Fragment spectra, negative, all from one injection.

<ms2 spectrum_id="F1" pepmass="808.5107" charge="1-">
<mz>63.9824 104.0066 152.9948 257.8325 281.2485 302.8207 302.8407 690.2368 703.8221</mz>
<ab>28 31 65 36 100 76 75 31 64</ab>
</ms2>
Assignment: Ion formula probably C44H75NO10P-. This scan alone may not settle the call. Some main peaks are unassigned, so the spectrum may be mixed. Retention time: 598 s. CE 30.

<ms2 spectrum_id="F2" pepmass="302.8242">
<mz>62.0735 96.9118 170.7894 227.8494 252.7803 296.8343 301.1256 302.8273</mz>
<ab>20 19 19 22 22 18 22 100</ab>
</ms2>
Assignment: Likely inorganic or metal-containing ion. (p = 0.65). Retention time: 599 s. CE 30.

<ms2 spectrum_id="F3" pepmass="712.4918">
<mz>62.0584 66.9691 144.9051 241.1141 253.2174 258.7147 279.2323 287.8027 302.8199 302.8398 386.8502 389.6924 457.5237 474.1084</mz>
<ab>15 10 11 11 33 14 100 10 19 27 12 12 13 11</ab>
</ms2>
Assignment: Ion C39H71NO8P-, likely [M-H]- of C39H72NO8P; structure open. Retention time: 597 s. CE 30.

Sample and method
Instrument: Thermo Q Exactive HF-X Orbitrap
Run type: pooled QC
Method: data-dependent MS2, negative mode
This injection: chromatography: Reversed phase; Thermo Accucore C30 (150 x 2.1mm,2.6um); material: Hep3B Cells
Study: Hep3B PNPLA3 wild type and PNPLA3(I148M) lipidomics
Repository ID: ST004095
